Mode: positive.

{"spectrum": 1, "pepmass": 392.2642, "collisionEnergy": 30, "m_z": [57.070, 71.085, 88.112, 113.059, 149.023, 150.026, 167.035], "y": [127, 84, 112, 90, 999, 290, 82], "ion": ["C4H9+", "C5H11+", "C5H14N+", "C6H9O2+", "C8H5O3+", "", ""]}
Result: Tentative composition C19H38NO7+. This ion alone may not settle the call. Estimated probability 0.63. The spectrum may be mixed. It comes off at 6.8 min.

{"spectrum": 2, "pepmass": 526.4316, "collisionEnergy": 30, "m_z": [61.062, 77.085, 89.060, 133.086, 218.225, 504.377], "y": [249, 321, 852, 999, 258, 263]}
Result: Likely formula C27H56O8 ([M+NH4]+, ion C27H60NO8+). A better scan would help confirm this. Estimated probability 0.83. It comes off at 6.8 min.
Possible structures for C27H56O8 [M+NH4]+ (probability): CCCCCCCCCCCCCOCCOCCOCCOCCOCCOCCOCCO (0.21); CCCCCCCCCCCC(C)OCCOCCOCCOCCOCCOCCOCCO (in silico) (0.05); something else (0.74)

{"spectrum": 3, "pepmass": 460.3634, "chargeState": "1+", "collisionEnergy": 30, "m_z": [159.065, 252.256, 263.006, 383.316, 384.320, 396.363], "y": [999, 75, 76, 660, 90, 74], "ion": ["C7H11O4+", "", "", "", "", ""]}
Result: Tentative composition C25H50NO6+. It comes off at 6.8 min.

{"spectrum": 4, "pepmass": 714.5067, "chargeState": "1+", "collisionEnergy": 30, "m_z": [184.073], "y": [999], "ion": ["C5H15NO4P+"]}
Result: Tentative composition C39H73NO8P+. It comes off at 6.8 min.

{"spectrum": 5, "pepmass": 288.2534, "collisionEnergy": 30, "m_z": [88.076, 106.086, 149.172, 153.091, 213.974, 288.256], "y": [433, 999, 253, 211, 254, 291], "ion": ["C4H10NO+", "C4H12NO2+ (loss of C12H22O)", "", "C9H13O2+ (loss of C7H21NO)", "", "C16H34NO3+ (precursor)"]}
Result: Likely formula C16H33NO3 ([M+H]+, ion C16H34NO3+). Estimated probability 0.89. The spectrum may be mixed. It comes off at 6.8 min.
Possible structures for C16H33NO3 [M+H]+ (probability): Lauryl diethanolamide, CCCCCCCCCCCC(=O)N(CCO)CCO (0.32); something else (0.68)

{"spectrum": 6, "pepmass": 808.5492, "collisionEnergy": 30, "m_z": [86.096, 146.982, 184.073, 625.479, 626.489, 749.477, 808.553], "y": [92, 50, 999, 415, 43, 136, 85], "ion": ["C5H12N+", "", "C5H15NO4P+", "C33H70O8P+ (loss of C12H9NO)", "C36H69NO5P+ (loss of C9H10O4)", "", "C45H79NO9P+ (precursor)"]}
Result: Tentative composition C45H79NO9P+. It comes off at 6.8 min.

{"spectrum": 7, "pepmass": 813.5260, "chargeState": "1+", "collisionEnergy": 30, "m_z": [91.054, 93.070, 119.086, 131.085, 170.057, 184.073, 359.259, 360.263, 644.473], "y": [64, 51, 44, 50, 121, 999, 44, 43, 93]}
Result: [M+H]+ of C47H74NO8P; a weak lead is CCC=CCC=CCC=CCC=CCC=CCCCC(=O)OCC(COP(=O)(O)OCCN(C)C)OC(=O)CCCC=CCC=CCC=CCC=CCC=CCC or something close to it. Likely class: Glycerophospholipids. The selected precursor is its M+1 isotope peak. Estimated probability 0.66. It comes off at 6.8 min.

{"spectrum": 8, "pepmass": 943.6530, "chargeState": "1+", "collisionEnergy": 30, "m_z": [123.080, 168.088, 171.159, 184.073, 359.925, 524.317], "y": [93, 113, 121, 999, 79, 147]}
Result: By mass alone: 168.088 C6H10N5O+, 123.080 C8H11O+. It comes off at 6.8 min.

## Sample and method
Organism or sample type: Caenorhabditis elegans
MS platform: Thermo Orbitrap ID-X Tribrid
Sample metadata: method: positive mode lipidomics, C18; material: whole worms (day 1 adults); genotype: wild type; time: day 1 adult; medium: NGM plates with OP50, 51 mM NaCl; sample source: C.Elegans tissue
Study: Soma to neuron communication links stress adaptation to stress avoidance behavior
